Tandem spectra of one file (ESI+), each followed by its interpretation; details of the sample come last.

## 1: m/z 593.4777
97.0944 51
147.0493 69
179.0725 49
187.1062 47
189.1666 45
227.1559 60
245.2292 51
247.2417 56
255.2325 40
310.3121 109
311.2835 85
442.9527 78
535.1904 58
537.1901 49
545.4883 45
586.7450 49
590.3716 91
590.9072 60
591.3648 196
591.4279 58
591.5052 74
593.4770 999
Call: Best ion formula, uncertain: C36H65O6+. A better scan would help confirm this. Retention time: 10.2 min.

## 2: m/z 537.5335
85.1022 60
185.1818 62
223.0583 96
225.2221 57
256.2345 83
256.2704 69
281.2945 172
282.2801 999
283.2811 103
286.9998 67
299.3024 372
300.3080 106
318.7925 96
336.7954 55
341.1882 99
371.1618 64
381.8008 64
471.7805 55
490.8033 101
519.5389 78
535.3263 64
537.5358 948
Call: Best ion formula, uncertain: C34H69N2O2+. Retention time: 10.4 min.
Assigned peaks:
537.5358 = precursor
282.2801 = C18H36NO+
281.2945 = C18H37N2+
225.2221 = C15H29O+
Structure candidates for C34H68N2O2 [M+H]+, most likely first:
N-[2-(hexadecanoylamino)ethyl]hexadecanamide, CCCCCCCCCCCCCCCC(=O)NCCNC(=O)CCCCCCCCCCCCCCC (29%)
2-hexyl-N-[2-(2-hexyldecanoylamino)ethyl]decanamide, CCCCCCCCC(CCCCCC)C(=O)NCCNC(=O)C(CCCCCC)CCCCCCCC (4%)
not listed (67%)

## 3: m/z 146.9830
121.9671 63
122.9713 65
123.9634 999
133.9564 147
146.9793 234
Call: Likely inorganic or metal-containing ion. Retention time: 10.4 min.

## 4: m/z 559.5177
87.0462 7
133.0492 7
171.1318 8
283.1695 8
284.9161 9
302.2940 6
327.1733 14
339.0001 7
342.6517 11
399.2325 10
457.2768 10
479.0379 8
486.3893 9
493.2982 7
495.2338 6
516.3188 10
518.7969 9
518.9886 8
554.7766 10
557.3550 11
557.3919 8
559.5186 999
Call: Best ion formula, uncertain: C34H68N2NaO2+. This ion alone may not settle the call. Retention time: 10.4 min.

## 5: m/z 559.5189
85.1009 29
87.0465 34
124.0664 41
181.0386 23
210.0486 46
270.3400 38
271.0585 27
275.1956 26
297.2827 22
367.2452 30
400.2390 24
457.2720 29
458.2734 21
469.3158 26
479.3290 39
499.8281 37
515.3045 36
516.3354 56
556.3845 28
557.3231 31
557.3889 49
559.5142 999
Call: Best ion formula, uncertain: C34H68N2NaO2+. This ion alone may not settle the call. Retention time: 10.4 min.

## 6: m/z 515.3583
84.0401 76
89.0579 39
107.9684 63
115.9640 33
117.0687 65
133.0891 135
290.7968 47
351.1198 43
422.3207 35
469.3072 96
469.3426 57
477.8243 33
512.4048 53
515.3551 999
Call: Best ion formula, uncertain: C28H51O8+. Retention time: 10.5 min.

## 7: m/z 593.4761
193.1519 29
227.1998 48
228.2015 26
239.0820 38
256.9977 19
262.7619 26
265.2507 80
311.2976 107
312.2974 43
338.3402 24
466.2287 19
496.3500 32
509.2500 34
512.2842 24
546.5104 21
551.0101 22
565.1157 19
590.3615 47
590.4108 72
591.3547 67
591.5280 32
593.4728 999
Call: Best ion formula, uncertain: C36H65O6+. Retention time: 10.3 min.

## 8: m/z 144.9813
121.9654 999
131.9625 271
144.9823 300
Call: Likely inorganic or metal-containing ion. Retention time: 10.2 min.

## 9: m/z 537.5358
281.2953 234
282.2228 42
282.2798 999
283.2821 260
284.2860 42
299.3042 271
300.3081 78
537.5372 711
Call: Tentatively N-[2-(hexadecanoylamino)ethyl]hexadecanamide, CCCCCCCCCCCCCCCC(=O)NCCNC(=O)CCCCCCCCCCCCCCC or a related isomer (C34H68N2O2, [M+H]+). A better scan would help confirm this. Retention time: 10.4 min.
Assigned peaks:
537.5372 = precursor
299.3042 = C18H39N2O+
282.2798 = C18H36NO+
281.2953 = C18H37N2+
Structure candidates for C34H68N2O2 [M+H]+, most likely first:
N-[2-(hexadecanoylamino)ethyl]hexadecanamide, CCCCCCCCCCCCCCCC(=O)NCCNC(=O)CCCCCCCCCCCCCCC (70%)
not listed (30%)

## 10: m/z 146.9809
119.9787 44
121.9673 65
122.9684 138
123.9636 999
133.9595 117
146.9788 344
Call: Likely inorganic or metal-containing ion. Retention time: 10.2 min.

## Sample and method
Organism or sample type: Homo sapiens
MS platform: maXis
Study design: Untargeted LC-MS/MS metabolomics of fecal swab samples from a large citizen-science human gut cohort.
Material: feces
Clinical group: unhealthy (not otherwise specified)
Extract: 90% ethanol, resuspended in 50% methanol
Project: AmericanGut3K dataset
